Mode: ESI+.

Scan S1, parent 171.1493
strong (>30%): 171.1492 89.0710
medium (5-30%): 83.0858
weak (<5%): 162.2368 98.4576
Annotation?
C9H19N2O+; most likely C9H18N2O as [M+H]+. No structure assigned. Confidence 0.93. RT = 0.1 min.
Chance of each structure for C9H18N2O [M+H]+: 2-amino-N-cyclohexylpropanamide, CC(N)C(=O)NC1CCCCC1, p=0.04; 2-(methylamino)-N-(1-methylcyclopentyl)acetamide, CNCC(=O)NC1(C)CCCC1, p=0.04; 1-Cyclohexyl-3-ethylurea, CCNC(=O)NC1CCCCC1, p=0.04; none of these, p=0.88
Peak assignments: 83.0858 C6H11+ loss of C3H8N2O; 89.0710 C3H9N2O+ loss of C6H10; 171.1492 precursor

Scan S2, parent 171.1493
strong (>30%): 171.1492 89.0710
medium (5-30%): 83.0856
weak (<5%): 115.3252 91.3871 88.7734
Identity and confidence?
C9H19N2O+; most likely C9H18N2O as [M+H]+. No structure assigned. Confidence 0.93. RT = 0.3 min.
Chance of each structure for C9H18N2O [M+H]+: 2-amino-N-cyclohexylpropanamide, CC(N)C(=O)NC1CCCCC1, p=0.04; 2-(methylamino)-N-(1-methylcyclopentyl)acetamide, CNCC(=O)NC1(C)CCCC1, p=0.04; 1-Cyclohexyl-3-ethylurea, CCNC(=O)NC1CCCCC1, p=0.04; none of these, p=0.88
Peak assignments: 83.0856 C6H11+ loss of C3H8N2O; 89.0710 C3H9N2O+ loss of C6H10; 171.1492 precursor

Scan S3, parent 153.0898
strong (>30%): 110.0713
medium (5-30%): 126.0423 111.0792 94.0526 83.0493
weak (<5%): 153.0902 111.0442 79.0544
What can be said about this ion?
C9H13O2+; most likely C9H12O2 as [M+H]+. No structure assigned. RT = 0.5 min

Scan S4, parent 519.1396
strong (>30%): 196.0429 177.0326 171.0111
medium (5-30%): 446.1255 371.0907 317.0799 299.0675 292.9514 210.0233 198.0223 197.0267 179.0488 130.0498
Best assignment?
C19H27N4O11S+; most likely C19H26N4O11S as [M+H]+. No structure assigned. A better scan would help confirm this. Confidence 0.75. RT = 0.5 min.
Peak assignments: 130.0498 C5H8NO3+; 171.0111 C7H7O3S+; 196.0429 C9H10NO2S+; 197.0267 C9H9O3S+; 198.0223 C8H8NO3S+; 317.0799 C12H17N2O6S+; 371.0907 C15H19N2O7S+; 446.1255 C17H24N3O9S+ loss of C2H3NO2

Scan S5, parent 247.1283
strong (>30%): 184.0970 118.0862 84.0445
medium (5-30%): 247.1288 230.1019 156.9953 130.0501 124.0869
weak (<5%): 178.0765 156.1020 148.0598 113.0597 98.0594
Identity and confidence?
[M+H]+ of C10H18N2O5, probably gamma-glutamylvaline, CC(C)C(NC(=O)CCC(N)C(=O)O)C(=O)O. Class: Carboxylic acids and derivatives. Confidence 0.71. RT = 0.5 min.
Chance of each structure for C10H18N2O5 [M+H]+: gamma-glutamylvaline, CC(C)C(NC(=O)CCC(N)C(=O)O)C(=O)O, p=0.71; 2-amino-5-[[(1S)-1-carboxybutyl]amino]-5-oxopentanoic acid, CCCC(NC(=O)CCC(N)C(=O)O)C(=O)O, p=0.08; none of these, p=0.21
Peak assignments: 84.0445 C4H6NO+; 118.0862 C5H12NO2+ (*NC(C(=O)O)C(C)C); 130.0501 C5H8NO3+ (*C(=O)CCC(N)C(=O)O); 156.1020 C8H14NO2+ loss of C2H5NO3; 184.0970 C9H14NO3+ loss of CH5NO2; 230.1019 C10H16NO5+ loss of NH3; 247.1288 precursor

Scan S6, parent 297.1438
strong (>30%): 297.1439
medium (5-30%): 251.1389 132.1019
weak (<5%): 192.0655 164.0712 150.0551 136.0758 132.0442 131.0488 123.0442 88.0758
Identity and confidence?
Losses from the precursor: CH2O2 to 251.1389. Formula candidates: C14H21N2O5+ (score 0.89, explains 100%). If right, neutral C14H20N2O5, [M+H]+. If C14H21N2O5+: fragments: 251.1389 C13H19N2O3+, 192.0655 C10H10NO3+, 150.0551 C8H8NO2+, 136.0758 C8H10NO+, 132.1019 C6H14NO2+, 132.0442 C8H6NO+, 123.0442 C7H7O2+, 88.0758 C4H10NO+. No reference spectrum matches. RT = 0.5 min

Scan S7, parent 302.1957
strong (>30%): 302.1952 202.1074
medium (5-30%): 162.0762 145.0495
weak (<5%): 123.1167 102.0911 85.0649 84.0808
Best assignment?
[M+H]+ of C15H27NO5, probably CC1(C)CC(O)CC(C)(C)N1CCOC(=O)CCC(=O)O. Confidence 0.73. RT = 0.6 min.
Chance of each structure for C15H27NO5 [M+H]+: CC1(C)CC(O)CC(C)(C)N1CCOC(=O)CCC(=O)O, p=0.73; none of these, p=0.27
Peak assignments: 84.0808 C5H10N+ tetrahydropyridinium (piperidine type); 85.0649 C5H9O+; 102.0911 C5H12NO+; 123.1167 C9H15+; 145.0495 C6H9O4+ (*CCOC(=O)CCC(=O)O); 162.0762 C6H12NO4+; 202.1074 C9H16NO4+; 302.1952 precursor

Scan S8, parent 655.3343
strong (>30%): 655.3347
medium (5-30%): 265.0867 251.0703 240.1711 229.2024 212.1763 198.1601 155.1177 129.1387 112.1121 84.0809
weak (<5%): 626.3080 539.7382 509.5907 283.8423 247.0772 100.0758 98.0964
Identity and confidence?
C34H47N4O9+; most likely C34H46N4O9 as [M+H]+. No structure assigned. A better scan would help confirm this. Confidence 0.88. RT = 0.6 min.
Peak assignments: 84.0809 C5H10N+; 98.0964 C6H12N+; 100.0758 C5H10NO+; 112.1121 C7H14N+; 129.1387 C7H17N2+; 155.1177 C8H15N2O+; 198.1601 C10H20N3O+; 212.1763 C11H22N3O+; 229.2024 C11H25N4O+; 240.1711 C12H22N3O2+; 251.0703 C16H11O3+; 265.0867 C17H13O3+; 626.3080 C33H44N3O9+ loss of CH3N; 655.3347 precursor

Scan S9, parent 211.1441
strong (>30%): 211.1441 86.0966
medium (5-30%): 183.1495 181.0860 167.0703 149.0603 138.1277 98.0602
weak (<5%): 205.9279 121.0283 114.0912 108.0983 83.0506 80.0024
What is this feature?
Tentatively Cyclo(proline-leucine), CC(C)CC1NC(=O)C2CCCN2C1=O or a related isomer (C11H18N2O2, [M+H]+). Class: Carboxylic acids and derivatives. Confidence 0.54. RT = 0.6 min.
Chance of each structure for C11H18N2O2 [M+H]+: Cyclo(proline-leucine), CC(C)CC1NC(=O)C2CCCN2C1=O, p=0.54; none of these, p=0.46
Peak assignments: 86.0966 C5H12N+; 98.0602 C5H8NO+; 114.0912 C6H12NO+ loss of C5H7NO; 138.1277 C9H16N+ loss of C2H3NO2; 183.1495 C10H19N2O+ loss of CO; 211.1441 precursor

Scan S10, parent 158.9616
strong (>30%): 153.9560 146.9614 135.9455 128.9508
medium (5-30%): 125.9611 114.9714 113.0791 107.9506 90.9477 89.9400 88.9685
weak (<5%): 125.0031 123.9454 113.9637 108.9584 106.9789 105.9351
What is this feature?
Likely inorganic or metal-containing ion. Confidence 0.80. RT = 0.6 min

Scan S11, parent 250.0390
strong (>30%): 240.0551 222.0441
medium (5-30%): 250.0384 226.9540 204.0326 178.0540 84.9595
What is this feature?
Likely metal adduct ion. Confidence 0.71. RT = 0.6 min

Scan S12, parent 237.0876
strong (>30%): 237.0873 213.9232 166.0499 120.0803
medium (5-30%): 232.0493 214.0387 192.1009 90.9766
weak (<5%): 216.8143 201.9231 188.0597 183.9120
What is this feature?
Composition C11H13N2O4+; not identified further. A better scan would help confirm this. RT = 0.6 min

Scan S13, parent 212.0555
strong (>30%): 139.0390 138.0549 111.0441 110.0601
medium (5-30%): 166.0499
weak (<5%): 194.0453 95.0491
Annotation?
[M+H]+ of C9H9NO5, probably DIMBOA, COc1ccc2c(c1)OC(O)C(=O)N2O. Confidence 0.74. RT = 0.7 min.
Chance of each structure for C9H9NO5 [M+H]+: DIMBOA, COc1ccc2c(c1)OC(O)C(=O)N2O, p=0.74; 2,5-dihydroxy-7-methoxy-4H-1,4-benzoxazin-3-one, COc1cc(O)c2c(c1)OC(O)C(=O)N2, p=0.03; none of these, p=0.23
Peak assignments: 110.0601 C6H8NO+; 111.0441 C6H7O2+; 138.0549 C7H8NO2+ loss of C2H2O3; 139.0390 C7H7O3+ loss of C2H3NO2; 166.0499 C8H8NO3+ loss of CH2O2

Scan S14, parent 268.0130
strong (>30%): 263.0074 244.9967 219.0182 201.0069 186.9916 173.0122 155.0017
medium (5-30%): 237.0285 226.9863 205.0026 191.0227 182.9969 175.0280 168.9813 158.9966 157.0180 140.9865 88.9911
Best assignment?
Likely metal adduct ion. Confidence 0.83. RT = 0.7 min

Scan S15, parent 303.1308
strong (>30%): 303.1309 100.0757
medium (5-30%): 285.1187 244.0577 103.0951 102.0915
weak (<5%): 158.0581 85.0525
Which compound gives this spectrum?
Tentative composition C14H20N2NaO4+. A better scan would help confirm this. Confidence 0.64. RT = 0.8 min.
Peak assignments: 100.0757 C5H10NO+; 102.0915 C5H12NO+; 158.0581 C8H9NNaO+; 244.0577 C11H11NNaO4+ loss of C3H9N; 303.1309 precursor

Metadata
Organism: Zea mays
Instrument: Q-Exactive
Preparation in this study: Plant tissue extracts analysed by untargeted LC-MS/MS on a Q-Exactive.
Material: root
Time: time point T4
Treatment: uninoculated control
Project: Corn Time Laps II
